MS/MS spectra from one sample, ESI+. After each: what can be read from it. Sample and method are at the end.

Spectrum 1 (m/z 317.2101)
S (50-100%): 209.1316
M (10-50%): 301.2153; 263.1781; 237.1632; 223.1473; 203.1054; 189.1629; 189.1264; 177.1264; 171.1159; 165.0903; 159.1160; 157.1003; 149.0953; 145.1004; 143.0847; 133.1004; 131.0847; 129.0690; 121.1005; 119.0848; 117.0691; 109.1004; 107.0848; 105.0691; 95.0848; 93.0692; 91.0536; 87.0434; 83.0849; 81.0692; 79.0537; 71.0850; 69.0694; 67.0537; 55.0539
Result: Ion formula C20H29O3+; adduct and structure open. Observed at 758 s.
Assigned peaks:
263.1781 C20H23+ (loss of 3 H2O)
223.1473 C17H19+ (loss of C3H10O3)
203.1054 C13H15O2+ (loss of C7H14O)
189.1629 C14H21+ (loss of C6H8O3)
189.1264 C13H17O+ (loss of C7H12O2)
177.1264 C12H17O+ (loss of C8H12O2)
171.1159 C13H15+ (loss of C7H14O3)
165.0903 C10H13O2+ (loss of C10H16O)
159.1160 C12H15+ (loss of C8H14O3)
157.1003 C12H13+ (loss of C8H16O3)
149.0953 C10H13O+ (loss of C10H16O2)
145.1004 C11H13+ (loss of C9H16O3)
143.0847 C11H11+ (loss of C9H18O3)
133.1004 C10H13+ (loss of C10H16O3)
131.0847 C10H11+ (loss of C10H18O3)
129.0690 C10H9+ (loss of C10H20O3)
121.1005 C9H13+ (loss of C11H16O3)
119.0848 C9H11+ (loss of C11H18O3)
117.0691 C9H9+
109.1004 C8H13+
107.0848 C8H11+
105.0691 C8H9+
95.0848 C7H11+
93.0692 C7H9+
91.0536 C7H7+
87.0434 C4H7O2+
83.0849 C6H11+
81.0692 C6H9+
79.0537 C6H7+
71.0850 C5H11+
69.0694 C5H9+
67.0537 C5H7+
55.0539 C4H7+

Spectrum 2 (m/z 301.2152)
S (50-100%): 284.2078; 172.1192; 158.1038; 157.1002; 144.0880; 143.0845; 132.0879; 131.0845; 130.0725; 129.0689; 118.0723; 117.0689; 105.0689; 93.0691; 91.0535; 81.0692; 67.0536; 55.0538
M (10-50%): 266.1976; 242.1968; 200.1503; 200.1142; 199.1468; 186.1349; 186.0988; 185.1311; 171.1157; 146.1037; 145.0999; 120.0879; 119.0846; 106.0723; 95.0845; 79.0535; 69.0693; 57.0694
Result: Low-mass fragments fit 171.1157 C13H15+, 157.1002 C12H13+, 145.0999 C11H13+, 143.0845 C11H11+, 131.0845 C10H11+, 129.0689 C10H9+, 119.0846 C9H11+, 117.0689 C9H9+, 105.0689 C8H9+, 95.0845 C7H11+, 93.0691 C7H9+, 91.0535 C7H7+, 81.0692 C6H9+, 79.0535 C6H7+, 69.0693 C5H9+, 67.0536 C5H7+, 57.0694 C4H9+, 55.0538 C4H7+. Often a marker: 91.0535 (benzyl or tropylium); isomers are possible. No confident formula. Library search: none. Observed at 758 s.

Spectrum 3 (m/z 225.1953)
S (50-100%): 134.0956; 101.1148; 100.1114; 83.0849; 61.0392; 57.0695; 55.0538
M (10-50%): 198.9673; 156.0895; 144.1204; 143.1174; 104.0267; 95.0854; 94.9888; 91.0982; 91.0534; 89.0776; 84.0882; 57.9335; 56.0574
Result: Tentatively Dicyclohexylurea, O=C(NC1CCCCC1)NC1CCCCC1 (C13H24N2O, [M+H]+). Likely class: Organic carbonic acids and derivatives. Observed at 759 s.
Assigned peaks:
143.1174 C7H15N2O+ (loss of C6H10)
100.1114 C6H14N+ (loss of C7H11NO)
95.0854 C7H11+ (loss of C6H14N2O)
91.0534 C7H7+ (loss of C6H18N2O)
83.0849 C6H11+ (loss of C7H14N2O)
57.0695 C4H9+ (loss of C9H16N2O)
55.0538 C4H7+ (loss of C9H18N2O)
Structure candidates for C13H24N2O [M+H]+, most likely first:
Dicyclohexylurea, O=C(NC1CCCCC1)NC1CCCCC1: 63%
not listed: 37%

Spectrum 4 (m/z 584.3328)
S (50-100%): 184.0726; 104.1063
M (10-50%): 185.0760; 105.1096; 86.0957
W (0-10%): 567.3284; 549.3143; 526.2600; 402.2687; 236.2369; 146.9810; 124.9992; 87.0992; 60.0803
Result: Tentatively the lipid LPC 22:6;O (C30H50NO8P, [M+H]+). Observed at 759 s.
Assigned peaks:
184.0726 C5H15NO4P+
124.9992 C2H6O4P+
104.1063 C5H14NO+
86.0957 C5H12N+
60.0803 C3H10N+

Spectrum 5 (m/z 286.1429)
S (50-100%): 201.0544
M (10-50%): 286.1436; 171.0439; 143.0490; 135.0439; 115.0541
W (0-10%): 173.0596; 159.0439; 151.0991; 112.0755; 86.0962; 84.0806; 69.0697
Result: Ion formula C17H20NO3+; adduct and structure open. This scan alone may not settle the call. Observed at 760 s.

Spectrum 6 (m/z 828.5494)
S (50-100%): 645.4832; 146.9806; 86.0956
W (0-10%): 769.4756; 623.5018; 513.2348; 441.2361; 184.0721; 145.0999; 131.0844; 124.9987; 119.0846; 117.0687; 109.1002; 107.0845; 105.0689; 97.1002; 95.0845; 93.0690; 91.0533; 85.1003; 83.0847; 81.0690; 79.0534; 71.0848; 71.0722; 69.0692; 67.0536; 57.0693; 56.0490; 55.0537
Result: Ion C46H80NNaO8P+, likely [M+Na]+ of C46H80NO8P; structure open. Likely class: Glycerophospholipids. Observed at 760 s.
Assigned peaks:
645.4832 C43H65O4+ (loss of C3H15NNaO4P)
146.9806 C2H5NaO4P+
131.0844 C10H11+
109.1002 C8H13+
105.0689 C8H9+
95.0845 C7H11+
93.0690 C7H9+
91.0533 C7H7+
86.0956 C5H12N+
85.1003 C6H13+
81.0690 C6H9+
79.0534 C6H7+
71.0848 C5H11+
67.0536 C5H7+
57.0693 C4H9+

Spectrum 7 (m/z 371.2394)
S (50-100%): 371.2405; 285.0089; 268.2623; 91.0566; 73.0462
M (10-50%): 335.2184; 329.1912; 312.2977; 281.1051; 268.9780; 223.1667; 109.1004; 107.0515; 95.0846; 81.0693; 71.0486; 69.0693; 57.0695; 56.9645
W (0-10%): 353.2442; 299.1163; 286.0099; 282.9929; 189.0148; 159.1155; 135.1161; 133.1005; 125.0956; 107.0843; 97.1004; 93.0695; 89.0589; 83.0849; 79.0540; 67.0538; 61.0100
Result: Losses from the precursor: C3H6 to 329.1912. Low-mass fragments fit 159.1155 C12H15+, 135.1161 C10H15+, 133.1005 C10H13+, 125.0956 C8H13O+, 109.1004 C8H13+, 107.0843 C8H11+, 97.1004 C7H13+, 95.0846 C7H11+, 93.0695 C7H9+, 89.0589 C4H9O2+, 83.0849 C6H11+, 81.0693 C6H9+, 79.0540 C6H7+, 71.0486 C4H7O+, 69.0693 C5H9+, 67.0538 C5H7+, 57.0695 C4H9+. No confident formula. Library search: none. Observed at 761 s.

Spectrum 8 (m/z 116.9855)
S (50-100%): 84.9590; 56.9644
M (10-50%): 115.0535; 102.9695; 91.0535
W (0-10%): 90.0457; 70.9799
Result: Likely inorganic or metal-containing ion. Observed at 764 s.

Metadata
Organism or sample type: Homo sapiens
MS platform: Orbitrap Fusion Lumos
Study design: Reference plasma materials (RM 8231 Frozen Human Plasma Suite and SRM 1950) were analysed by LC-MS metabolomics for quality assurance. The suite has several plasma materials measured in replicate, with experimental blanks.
Group: suite 3 material C
Material: plasma (NIST RM 8231 suite)
Method: C18 HSS T3, positive mode
Extract: cold ethanol protein precipitation
Study: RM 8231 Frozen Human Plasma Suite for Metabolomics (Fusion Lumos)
